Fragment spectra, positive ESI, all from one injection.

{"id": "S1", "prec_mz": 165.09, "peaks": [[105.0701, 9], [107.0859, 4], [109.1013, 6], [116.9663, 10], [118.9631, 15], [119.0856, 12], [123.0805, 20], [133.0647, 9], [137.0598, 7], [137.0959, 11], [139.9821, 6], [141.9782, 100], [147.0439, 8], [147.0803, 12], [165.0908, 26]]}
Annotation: Fragments with one fitting formula: 137.0959 C9H13O+, 123.0805 C8H11O+, 119.0856 C9H11+, 109.1013 C8H13+, 105.0701 C8H9+. tR 116 s.

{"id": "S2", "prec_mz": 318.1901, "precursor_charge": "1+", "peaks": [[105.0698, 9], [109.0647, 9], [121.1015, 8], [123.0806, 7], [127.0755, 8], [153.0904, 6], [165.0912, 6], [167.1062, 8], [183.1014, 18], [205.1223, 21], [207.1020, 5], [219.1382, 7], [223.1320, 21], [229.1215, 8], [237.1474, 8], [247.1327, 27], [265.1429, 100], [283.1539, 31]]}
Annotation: Fragments with one fitting formula: 127.0755 C7H11O2+, 123.0806 C8H11O+, 109.0647 C7H9O+, 105.0698 C8H9+. tR 113 s.

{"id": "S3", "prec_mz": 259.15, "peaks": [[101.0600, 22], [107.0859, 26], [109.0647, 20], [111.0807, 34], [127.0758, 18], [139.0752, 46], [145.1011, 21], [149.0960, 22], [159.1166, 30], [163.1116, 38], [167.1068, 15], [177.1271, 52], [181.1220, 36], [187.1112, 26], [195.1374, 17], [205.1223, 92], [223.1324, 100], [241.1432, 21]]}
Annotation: Fragments with one fitting formula: 159.1166 C12H15+, 145.1011 C11H13+, 107.0859 C8H11+. tR 117 s.

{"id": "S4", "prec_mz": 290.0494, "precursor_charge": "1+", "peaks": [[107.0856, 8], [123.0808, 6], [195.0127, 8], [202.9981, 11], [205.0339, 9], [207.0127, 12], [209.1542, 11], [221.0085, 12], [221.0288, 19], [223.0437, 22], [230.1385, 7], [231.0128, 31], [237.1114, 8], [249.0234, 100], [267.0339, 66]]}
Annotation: No confident match or formula. tR 100 s.

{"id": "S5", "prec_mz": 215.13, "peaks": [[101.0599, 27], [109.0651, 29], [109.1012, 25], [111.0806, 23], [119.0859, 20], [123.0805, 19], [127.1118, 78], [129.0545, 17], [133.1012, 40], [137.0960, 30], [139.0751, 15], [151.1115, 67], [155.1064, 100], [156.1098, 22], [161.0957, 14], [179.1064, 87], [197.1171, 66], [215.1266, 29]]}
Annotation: Fragments with one fitting formula: 137.0960 C9H13O+, 109.1012 C8H13+, 109.0651 C7H9O+. tR 117 s.

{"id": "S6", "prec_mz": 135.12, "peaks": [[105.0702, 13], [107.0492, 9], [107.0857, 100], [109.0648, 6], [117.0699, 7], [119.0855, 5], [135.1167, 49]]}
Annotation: Not annotated. tR 112 s.

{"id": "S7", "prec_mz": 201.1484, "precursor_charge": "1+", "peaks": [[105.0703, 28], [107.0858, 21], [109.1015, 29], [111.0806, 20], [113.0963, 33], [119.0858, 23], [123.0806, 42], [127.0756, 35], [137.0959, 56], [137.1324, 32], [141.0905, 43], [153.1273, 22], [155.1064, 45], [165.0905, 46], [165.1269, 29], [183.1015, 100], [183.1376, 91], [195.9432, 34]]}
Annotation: Fragments with one fitting formula: 155.1064 C9H15O2+, 153.1273 C10H17O+, 137.1324 C10H17+, 127.0756 C7H11O2+, 113.0963 C7H13O+, 111.0806 C7H11O+, 109.1015 C8H13+. tR 95 s.

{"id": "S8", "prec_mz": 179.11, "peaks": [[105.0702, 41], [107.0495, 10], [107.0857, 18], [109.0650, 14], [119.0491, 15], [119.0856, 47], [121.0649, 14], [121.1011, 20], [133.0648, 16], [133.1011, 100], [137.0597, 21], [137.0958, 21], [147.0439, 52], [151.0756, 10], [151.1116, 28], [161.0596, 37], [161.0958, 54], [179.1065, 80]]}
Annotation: Unassigned. tR 117 s.

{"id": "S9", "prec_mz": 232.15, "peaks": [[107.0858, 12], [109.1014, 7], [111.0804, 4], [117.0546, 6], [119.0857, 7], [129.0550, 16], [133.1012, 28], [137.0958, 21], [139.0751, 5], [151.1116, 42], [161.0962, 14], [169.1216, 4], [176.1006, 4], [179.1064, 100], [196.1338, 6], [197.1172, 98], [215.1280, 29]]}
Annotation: Fragments with one fitting formula: 109.1014 C8H13+. tR 100 s.

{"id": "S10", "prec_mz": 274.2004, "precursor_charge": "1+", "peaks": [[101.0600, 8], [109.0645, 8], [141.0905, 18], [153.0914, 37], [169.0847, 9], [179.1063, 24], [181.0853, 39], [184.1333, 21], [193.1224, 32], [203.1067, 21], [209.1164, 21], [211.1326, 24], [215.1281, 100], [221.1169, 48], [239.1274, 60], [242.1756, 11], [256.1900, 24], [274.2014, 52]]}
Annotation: Fragments with one fitting formula: 101.0600 C5H9O2+. tR 118 s.

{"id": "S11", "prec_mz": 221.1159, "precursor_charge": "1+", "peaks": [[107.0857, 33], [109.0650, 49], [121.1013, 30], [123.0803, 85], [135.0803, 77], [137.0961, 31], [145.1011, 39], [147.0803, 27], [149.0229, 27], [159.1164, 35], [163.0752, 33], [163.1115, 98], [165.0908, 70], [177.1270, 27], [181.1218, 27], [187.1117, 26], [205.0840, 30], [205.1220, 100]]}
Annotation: Fragments with one fitting formula: 163.1115 C11H15O+, 159.1164 C12H15+, 145.1011 C11H13+, 137.0961 C9H13O+, 135.0803 C9H11O+, 123.0803 C8H11O+, 109.0650 C7H9O+, 107.0857 C8H11+. tR 112 s.

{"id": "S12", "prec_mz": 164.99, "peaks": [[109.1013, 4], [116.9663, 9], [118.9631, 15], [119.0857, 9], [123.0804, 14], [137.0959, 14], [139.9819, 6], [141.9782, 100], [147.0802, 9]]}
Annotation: Unknown. tR 93 s.

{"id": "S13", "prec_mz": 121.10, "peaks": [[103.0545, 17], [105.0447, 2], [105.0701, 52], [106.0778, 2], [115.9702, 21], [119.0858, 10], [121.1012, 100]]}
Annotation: Fragments with one fitting formula: 119.0858 C9H11+, 105.0701 C8H9+. tR 120 s.

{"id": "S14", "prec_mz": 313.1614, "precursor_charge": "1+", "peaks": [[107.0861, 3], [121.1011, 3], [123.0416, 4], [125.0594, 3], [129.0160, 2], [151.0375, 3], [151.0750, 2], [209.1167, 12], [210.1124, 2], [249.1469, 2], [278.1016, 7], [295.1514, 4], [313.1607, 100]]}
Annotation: Fragments with one fitting formula: 107.0861 C8H11+. tR 98 s.

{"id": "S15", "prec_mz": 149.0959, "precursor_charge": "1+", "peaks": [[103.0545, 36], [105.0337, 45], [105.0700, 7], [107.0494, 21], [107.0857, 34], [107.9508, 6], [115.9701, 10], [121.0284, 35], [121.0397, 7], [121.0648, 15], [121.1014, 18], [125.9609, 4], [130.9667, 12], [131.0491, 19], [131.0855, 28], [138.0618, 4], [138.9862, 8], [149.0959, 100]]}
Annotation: Fragments with one fitting formula: 131.0855 C10H11+, 121.0648 C8H9O+, 107.0857 C8H11+, 107.0494 C7H7O+, 105.0700 C8H9+, 103.0545 C8H7+. tR 100 s.

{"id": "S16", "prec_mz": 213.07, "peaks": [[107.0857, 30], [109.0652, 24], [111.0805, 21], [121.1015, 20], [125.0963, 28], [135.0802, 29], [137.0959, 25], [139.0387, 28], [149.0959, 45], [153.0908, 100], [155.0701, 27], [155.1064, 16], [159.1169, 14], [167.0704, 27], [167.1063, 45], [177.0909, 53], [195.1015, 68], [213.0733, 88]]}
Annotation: Fragments with one fitting formula: 137.0959 C9H13O+, 135.0802 C9H11O+, 125.0963 C8H13O+, 111.0805 C7H11O+, 109.0652 C7H9O+, 107.0857 C8H11+. tR 106 s.

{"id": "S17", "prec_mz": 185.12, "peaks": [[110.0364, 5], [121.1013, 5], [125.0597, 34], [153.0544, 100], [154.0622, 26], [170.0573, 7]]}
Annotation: Reads as inorganic or metal-containing ion. This scan alone may not settle the call. Confidence 0.78. tR 87 s.

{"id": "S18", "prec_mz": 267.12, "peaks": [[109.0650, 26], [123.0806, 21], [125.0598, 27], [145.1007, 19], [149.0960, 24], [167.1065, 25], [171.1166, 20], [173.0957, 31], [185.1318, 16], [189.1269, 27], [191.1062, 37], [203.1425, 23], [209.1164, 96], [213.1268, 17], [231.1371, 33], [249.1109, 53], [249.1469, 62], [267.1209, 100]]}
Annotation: Fragments with one fitting formula: 125.0598 C7H9O2+, 123.0806 C8H11O+, 109.0650 C7H9O+. tR 118 s.

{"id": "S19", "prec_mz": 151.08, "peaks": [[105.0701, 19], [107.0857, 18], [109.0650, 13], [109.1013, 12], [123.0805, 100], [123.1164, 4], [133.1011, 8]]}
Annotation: Unassigned. tR 96 s.

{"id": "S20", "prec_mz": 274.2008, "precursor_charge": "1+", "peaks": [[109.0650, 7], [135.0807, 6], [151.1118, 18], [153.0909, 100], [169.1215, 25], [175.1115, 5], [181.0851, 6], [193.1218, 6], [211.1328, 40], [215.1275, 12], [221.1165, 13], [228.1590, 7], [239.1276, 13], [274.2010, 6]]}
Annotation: No confident match or formula. tR 87 s.

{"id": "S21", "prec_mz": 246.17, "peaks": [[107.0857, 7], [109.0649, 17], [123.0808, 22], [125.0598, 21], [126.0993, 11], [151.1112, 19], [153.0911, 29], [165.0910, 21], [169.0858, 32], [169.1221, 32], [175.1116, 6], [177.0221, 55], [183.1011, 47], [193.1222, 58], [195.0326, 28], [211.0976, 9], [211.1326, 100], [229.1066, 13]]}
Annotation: Fragments with one fitting formula: 169.1221 C10H17O2+. tR 96 s.

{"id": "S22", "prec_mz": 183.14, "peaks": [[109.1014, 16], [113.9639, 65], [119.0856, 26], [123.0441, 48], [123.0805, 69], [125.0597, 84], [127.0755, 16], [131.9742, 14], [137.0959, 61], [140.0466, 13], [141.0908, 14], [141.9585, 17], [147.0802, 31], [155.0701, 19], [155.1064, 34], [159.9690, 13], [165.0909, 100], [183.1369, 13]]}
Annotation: Fragments with one fitting formula: 127.0755 C7H11O2+, 109.1014 C8H13+. tR 94 s.

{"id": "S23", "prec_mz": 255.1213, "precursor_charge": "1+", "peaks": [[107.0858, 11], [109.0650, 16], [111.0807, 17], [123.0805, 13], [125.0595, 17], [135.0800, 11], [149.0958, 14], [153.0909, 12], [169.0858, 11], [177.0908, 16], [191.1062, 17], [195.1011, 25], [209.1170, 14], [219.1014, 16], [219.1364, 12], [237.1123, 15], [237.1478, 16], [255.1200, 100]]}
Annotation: Fragments with one fitting formula: 125.0595 C7H9O2+, 123.0805 C8H11O+, 111.0807 C7H11O+, 109.0650 C7H9O+, 107.0858 C8H11+. tR 116 s.

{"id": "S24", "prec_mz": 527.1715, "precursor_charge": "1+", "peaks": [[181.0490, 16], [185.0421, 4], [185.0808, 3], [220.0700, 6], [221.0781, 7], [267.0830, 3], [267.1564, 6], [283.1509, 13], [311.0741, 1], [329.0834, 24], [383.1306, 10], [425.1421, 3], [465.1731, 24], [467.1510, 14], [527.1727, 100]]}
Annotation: Unknown. tR 123 s.

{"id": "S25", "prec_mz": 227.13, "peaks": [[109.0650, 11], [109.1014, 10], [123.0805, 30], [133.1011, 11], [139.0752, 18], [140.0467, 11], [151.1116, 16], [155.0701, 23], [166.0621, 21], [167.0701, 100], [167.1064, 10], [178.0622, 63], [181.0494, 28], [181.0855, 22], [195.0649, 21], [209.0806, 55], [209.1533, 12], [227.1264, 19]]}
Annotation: Fragments with one fitting formula: 133.1011 C10H13+, 109.1014 C8H13+. tR 87 s.

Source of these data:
The study covers: Homo sapiens, Felis catus
Mass spectrometer: qExactive
Preparation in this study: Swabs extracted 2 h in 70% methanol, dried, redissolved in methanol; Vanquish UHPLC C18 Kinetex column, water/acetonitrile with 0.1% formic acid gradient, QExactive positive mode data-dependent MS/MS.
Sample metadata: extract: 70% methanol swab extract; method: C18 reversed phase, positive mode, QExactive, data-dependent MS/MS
Data set: Fermentation Festival Samples GNPS
Keywords: Fermentation
Repository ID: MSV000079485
